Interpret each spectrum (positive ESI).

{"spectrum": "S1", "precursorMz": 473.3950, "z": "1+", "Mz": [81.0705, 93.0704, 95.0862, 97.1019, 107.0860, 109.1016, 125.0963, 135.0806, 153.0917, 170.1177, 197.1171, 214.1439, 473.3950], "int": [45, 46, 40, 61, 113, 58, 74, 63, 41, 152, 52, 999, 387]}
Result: Formula candidates: C26H53N2O5+, score 0.56. Assuming C26H53N2O5+: fragments: 214.1439 C11H20NO3+, 197.1171 C11H17O3+, 170.1177 C9H16NO2+, 153.0917 C9H13O2+, 135.0806 C9H11O+, 125.0963 C8H13O+, 109.1016 C8H13+, 107.0860 C8H11+, 97.1019 C7H13+, 95.0862 C7H11+, 93.0704 C7H9+, 81.0705 C6H9+. RT 578 s.

{"spectrum": "S2", "precursorMz": 324.2744, "z": "1+", "Mz": [89.0603, 107.0707, 133.0860, 151.0965, 177.1122, 195.1228, 307.2478], "int": [999, 78, 551, 102, 106, 899, 169], "ion": ["C4H9O2+ (piece *CCOCCO)", "C4H11O3+ (piece *OCCOCCO)", "C6H13O3+ (piece *CCOCCOCCO)", "C6H15O4+ (piece *OCCOCCOCCO)", "C8H17O4+ (piece *CCOCCOCCOCCO)", "C8H19O5+ (piece *OCCOCCOCCOCCO)", "C16H35O5+ loss of NH3"]}
Result: [M+NH4]+ of C16H34O5, probably CCCCCCCCOCCOCCOCCOCCO. Likely class: Organooxygen compounds. Confidence 0.72. RT 564 s.
Candidates for C16H34O5 [M+NH4]+, with the chance of each: CCCCCCCCOCCOCCOCCOCCO (0.72); other (0.28)

{"spectrum": "S3", "precursorMz": 234.1520, "z": "1+", "Mz": [100.0762, 156.1384], "int": [128, 999], "ion": ["C5H10NO+", "C9H18NO+ loss of C2H6OS"]}
Result: Tentative composition C11H24NO2S+. Confidence 0.57. RT 561 s.

{"spectrum": "S4", "precursorMz": 556.3690, "z": "1+", "Mz": [117.0913, 173.0810, 175.1330, 289.1644, 347.2067], "int": [999, 55, 272, 72, 119], "ion": ["C6H13O2+", "C8H13O4+", "C9H19O3+", "", ""]}
Result: C26H54NO11+; most likely C26H50O11 as [M+NH4]+. No structure assigned. Confidence 0.86. RT 571 s.

{"spectrum": "S5", "precursorMz": 674.5048, "z": "1+", "Mz": [99.0810, 115.0757, 117.0913, 175.1330, 233.1749], "int": [50, 145, 999, 390, 102], "ion": ["C6H11O+", "C6H11O2+", "C6H13O2+", "C9H19O3+", "C12H25O4+"]}
Result: [M+NH4]+ of C33H68O12, probably PPG (11), CC(O)COC(C)COC(C)COC(C)COC(C)COC(C)COC(C)COC(C)COC(C)COC(C)COC(C)CO. Likely class: Organooxygen compounds. Confidence 0.71. RT 568 s.
Candidates for C33H68O12 [M+NH4]+, with the chance of each: PPG (11), CC(O)COC(C)COC(C)COC(C)COC(C)COC(C)COC(C)COC(C)COC(C)COC(C)COC(C)CO (0.71); other (0.29)

{"spectrum": "S6", "precursorMz": 368.3008, "z": "1+", "Mz": [89.0603, 133.0861, 151.0966, 154.1227, 177.1124, 195.1228, 239.1489, 295.2057, 351.2745], "int": [999, 718, 63, 40, 100, 50, 593, 305, 132], "ion": ["C4H9O2+ (piece *CCOCCO)", "C6H13O3+ (piece *CCOCCOCCO)", "C6H15O4+ (piece *OCCOCCOCCO)", "C9H16NO+", "C8H17O4+ (piece *CCOCCOCCOCCO)", "C8H19O5+ (piece *OCCOCCOCCOCCO)", "C10H23O6+ (piece *OCCOCCOCCOCCOCCO)", "", "C18H39O6+ loss of NH3"]}
Result: [M+NH4]+ of C18H38O6, probably 3,6,9,12,15-Pentaoxatricosan-1-ol, CCCCCCCCOCCOCCOCCOCCOCCO. Likely class: Organooxygen compounds. Confidence 0.70. RT 566 s.
Candidates for C18H38O6 [M+NH4]+, with the chance of each: 3,6,9,12,15-Pentaoxatricosan-1-ol, CCCCCCCCOCCOCCOCCOCCOCCO (0.70); other (0.30)

{"spectrum": "S7", "precursorMz": 345.2635, "Mz": [79.0549, 81.0705, 83.0498, 83.0861, 85.1017, 93.0704, 95.0860, 97.0653, 97.1017, 99.0809, 105.0703, 107.0859, 109.1015, 113.0964, 119.0858, 121.1014, 125.0963, 131.0857, 133.1012, 135.1169, 139.1118, 141.1274, 147.1169, 149.0961, 155.1066, 161.1325, 165.1274, 167.1066, 183.1380, 185.1175, 193.1222, 217.1432, 259.2056, 277.2162, 295.2267, 309.2426], "int": [172, 391, 113, 137, 520, 322, 446, 112, 197, 112, 140, 299, 185, 507, 139, 536, 228, 145, 141, 149, 471, 198, 206, 258, 169, 138, 253, 152, 233, 214, 116, 157, 130, 999, 551, 333], "ion": ["C6H7+", "C6H9+", "C5H7O+", "C6H11+", "C6H13+", "C7H9+", "C7H11+", "C6H9O+", "C7H13+", "C6H11O+", "C8H9+", "C8H11+", "C8H13+", "C7H13O+", "C9H11+", "C9H13+", "C8H13O+", "C10H11+", "C10H13+", "C10H15+", "C9H15O+", "C9H17O+", "C11H15+", "C10H13O+", "C9H15O2+", "C12H17+", "C11H17O+", "C10H15O2+", "C11H19O2+", "C10H17O3+", "", "C11H21O4+", "C18H27O+ loss of CH10O4", "C18H29O2+ loss of CH8O3", "C18H31O3+ loss of CH6O2", "C19H33O3+ loss of 2 H2O"]}
Result: Tentatively the lipid FA 18:1;O3 methyl ester (C19H36O5, [M+H]+). Confidence 0.54. RT 572 s.

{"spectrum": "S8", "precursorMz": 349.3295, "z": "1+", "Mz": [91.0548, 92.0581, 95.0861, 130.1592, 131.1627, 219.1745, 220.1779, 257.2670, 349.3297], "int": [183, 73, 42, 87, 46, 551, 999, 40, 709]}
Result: Tentative composition C23H42NO+. The selected precursor is its M+1 isotope peak. RT 577 s.

{"spectrum": "S9", "precursorMz": 323.1464, "z": "1+", "Mz": [81.0705, 93.0703, 95.0499, 95.0860, 105.0701, 107.0860, 109.0653, 109.1015, 119.0857, 121.1015, 123.0806, 123.1170, 129.0702, 131.0854, 133.1012, 135.0809, 135.1174, 137.0963, 145.1012, 147.1168, 149.1331, 155.0859, 159.1165, 161.1324, 163.0758, 171.1170, 173.1328, 179.1065, 185.1326, 187.1478, 189.1281, 251.1253, 259.2068, 287.2006, 305.2115, 323.1471], "int": [28, 21, 11, 33, 11, 28, 11, 18, 24, 26, 10, 12, 10, 12, 22, 10, 18, 11, 20, 19, 11, 11, 16, 15, 13, 13, 12, 10, 10, 10, 11, 150, 10, 27, 29, 999], "ion": ["C6H9+", "C7H9+", "C6H7O+", "C7H11+", "C8H9+", "C8H11+", "C7H9O+", "C8H13+", "C9H11+", "C9H13+", "C8H11O+", "C9H15+", "C10H9+", "C10H11+", "C10H13+", "C9H11O+", "C10H15+", "C9H13O+", "C11H13+", "C11H15+", "C11H17+", "C12H11+", "C12H15+", "C12H17+", "C10H11O2+", "C13H15+", "C13H17+", "C11H15O2+", "C14H17+", "C14H19+", "C13H17O+", "C12H20NaO4+ loss of C3H4O2", "", "", "", "precursor"]}
Result: C15H24NaO6+; most likely C15H24O6 as [M+Na]+. No structure assigned. Confidence 0.78. RT 560 s.

{"spectrum": "S10", "precursorMz": 393.3087, "z": "1+", "Mz": [126.0527, 268.2635, 290.2454, 335.3032, 376.2595, 393.3087], "int": [453, 268, 448, 561, 62, 999], "ion": ["C4H9NNaO2+", "C17H34NO+", "C17H33NNaO+", "C19H40N2NaO+ loss of C2H2O2", "", "precursor"]}
Result: Likely Myristamidopropyl betaine, CCCCCCCCCCCCCC(=O)NCCC[N+](C)(C)CC(=O)[O-] or a close isomer (C21H42N2O3, [M+Na]+). Likely class: Carboxylic acids and derivatives. Confidence 0.74. RT 569 s.
Candidates for C21H42N2O3 [M+Na]+, with the chance of each: Myristamidopropyl betaine, CCCCCCCCCCCCCC(=O)NCCC[N+](C)(C)CC(=O)[O-] (0.74); other (0.26)

{"spectrum": "S11", "precursorMz": 367.2457, "z": "1+", "Mz": [81.0705, 93.0704, 95.0496, 95.0861, 105.0703, 107.0860, 109.0652, 109.1016, 119.0859, 121.1014, 123.0809, 123.1170, 131.0856, 133.1014, 135.0807, 135.1170, 137.0596, 139.0755, 145.1012, 147.1170, 149.0961, 149.1326, 151.1121, 159.0802, 161.0957, 167.0707, 173.1329, 177.0914, 179.1075, 197.2012, 203.0620, 237.1120, 281.2581, 317.1763, 331.2259, 367.2453], "int": [67, 46, 68, 67, 55, 56, 31, 72, 61, 229, 41, 30, 51, 48, 46, 36, 29, 44, 44, 44, 25, 26, 67, 30, 34, 33, 24, 31, 37, 42, 165, 26, 58, 38, 41, 999], "ion": ["C6H9+", "C7H9+", "C6H7O+", "C7H11+", "C8H9+", "C8H11+", "C7H9O+", "C8H13+", "C9H11+", "C9H13+", "C8H11O+", "C9H15+", "C10H11+", "C10H13+", "C9H11O+", "C10H15+", "C8H9O2+", "C8H11O2+", "C11H13+", "C11H15+", "C10H13O+", "C11H17+", "C10H15O+", "C11H11O+", "C11H13O+", "C9H11O3+", "C13H17+", "C11H13O2+", "C11H15O2+", "", "", "", "", "", "", "precursor"]}
Result: C19H36NaO5+; most likely C19H36O5 as [M+Na]+. No structure assigned. Another ion of the same compound would help confirm this. Confidence 0.87. RT 578 s.

{"spectrum": "S12", "precursorMz": 263.2216, "z": "1+", "Mz": [89.0603, 107.0706, 133.0861, 151.0966], "int": [999, 53, 136, 427], "ion": ["", "C4H11O3+", "", "C6H15O4+"]}
Result: Tentatively 2-[2-(2-octoxyethoxy)ethoxy]ethanol, CCCCCCCCOCCOCCOCCO or a related isomer (C14H30O4, [M+H]+). Likely class: Organooxygen compounds. Confidence 0.50. RT 562 s.
Candidates for C14H30O4 [M+H]+, with the chance of each: 2-[2-(2-octoxyethoxy)ethoxy]ethanol, CCCCCCCCOCCOCCOCCO (0.14); other (0.86)

{"spectrum": "S13", "precursorMz": 268.2635, "z": "1+", "Mz": [79.0547, 81.0705, 82.0738, 83.0861, 85.1016, 91.0546, 93.0704, 94.0735, 95.0860, 96.0893, 97.1018, 105.0703, 106.0735, 107.0860, 108.0890, 109.1016, 111.0809, 111.1169, 119.0857, 120.0889, 121.1015, 122.1047, 123.1169, 133.1011, 134.1045, 135.1168, 136.1202, 137.1326, 147.1169, 148.1202, 204.1834, 211.2060, 214.1676, 250.1882, 251.2003, 268.2634], "int": [13, 57, 9, 30, 19, 11, 28, 11, 71, 15, 21, 8, 8, 24, 12, 50, 7, 8, 12, 12, 30, 20, 30, 19, 15, 15, 12, 9, 9, 20, 15, 17, 9, 21, 13, 999], "ion": ["C6H7+", "C6H9+", "", "C6H11+", "C6H13+", "C7H7+", "C7H9+", "", "C7H11+", "", "C7H13+", "C8H9+", "", "C8H11+", "", "C8H13+", "C7H11O+", "C8H15+", "C9H11+", "", "C9H13+", "", "C9H15+", "C10H13+", "", "C10H15+", "", "C10H17+", "C11H15+", "", "", "C14H27O+ loss of C3H7N", "", "", "", "precursor"]}
Result: Tentative composition C17H34NO+. Confidence 0.82. RT 577 s.

{"spectrum": "S14", "precursorMz": 333.1673, "z": "1+", "Mz": [81.0705, 93.0704, 95.0860, 98.9846, 100.9889, 107.0860, 109.1014, 119.0857, 121.1015, 123.0808, 133.1013, 145.1013, 176.9892, 221.0548, 269.1908, 287.2012, 315.1959, 333.1681], "int": [48, 49, 66, 999, 70, 55, 47, 58, 46, 45, 52, 45, 132, 50, 41, 45, 81, 936], "ion": ["C6H9+", "C7H9+", "C7H11+", "", "", "C8H11+", "C8H13+", "C9H11+", "C9H13+", "C8H11O+", "C10H13+", "C11H13+", "", "", "", "", "", "precursor"]}
Result: C17H26NaO5+; most likely C17H26O5 as [M+Na]+. No structure assigned. Another ion of the same compound would help confirm this. Confidence 0.78. RT 547 s.

{"spectrum": "S15", "precursorMz": 362.3263, "z": "1+", "Mz": [75.0447, 81.0705, 84.0814, 85.1018, 88.0763, 91.0548, 93.0704, 95.0861, 97.1017, 99.0810, 102.0918, 107.0860, 109.1015, 113.0965, 119.0856, 120.1022, 121.1015, 125.0965, 131.0856, 132.1019, 133.1012, 139.1118, 147.1168, 149.0964, 155.1068, 165.1273, 167.1071, 183.1379, 185.1178, 217.1436, 259.2059, 277.2161, 295.2267, 309.2424, 318.3005, 362.3274], "int": [21, 43, 25, 63, 44, 26, 30, 57, 23, 18, 91, 26, 23, 61, 19, 194, 67, 19, 18, 23, 17, 55, 26, 26, 23, 30, 19, 29, 20, 34, 22, 152, 124, 125, 22, 999], "ion": ["C3H7O2+", "C6H9+", "C5H10N+", "C6H13+", "C4H10NO+", "C7H7+", "C7H9+", "C7H11+", "C7H13+", "C6H11O+", "C5H12NO+", "C8H11+", "C8H13+", "C7H13O+", "C9H11+", "C5H14NO2+", "C9H13+", "C8H13O+", "C10H11+", "C6H14NO2+", "C10H13+", "C9H15O+", "C11H15+", "C10H13O+", "C9H15O2+", "C11H17O+", "C10H15O2+", "C11H19O2+", "C10H17O3+", "", "", "", "", "", "C18H40NO3+ loss of C2H4O", "precursor"]}
Result: C20H44NO4+; most likely C20H44NO4 as [M]+. No structure assigned. Confidence 0.88. RT 567 s.

{"spectrum": "S16", "precursorMz": 387.1929, "z": "1+", "Mz": [83.0497, 101.0601, 175.0155, 227.0468, 231.0781, 275.0678, 331.1304, 387.1929], "int": [144, 62, 685, 44, 104, 162, 999, 100], "ion": ["C5H7O+", "C5H9O2+", "", "C12H7N2O3+", "C12H11N2O3+", "C13H11N2O5+", "C17H19N2O5+ loss of C4H8", "precursor"]}
Result: Tentative composition C21H27N2O5+. Confidence 0.75. RT 570 s.

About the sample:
Source given for the study: environmental samples
MS platform: Q Exactive
Preparation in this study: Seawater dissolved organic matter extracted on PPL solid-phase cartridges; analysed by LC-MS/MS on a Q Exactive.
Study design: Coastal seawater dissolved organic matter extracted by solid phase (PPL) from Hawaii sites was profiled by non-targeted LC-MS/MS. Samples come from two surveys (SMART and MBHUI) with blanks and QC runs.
Setting: coastal survey (MBHUI)
Material: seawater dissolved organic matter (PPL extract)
Extract: PPL solid phase extraction
Dataset: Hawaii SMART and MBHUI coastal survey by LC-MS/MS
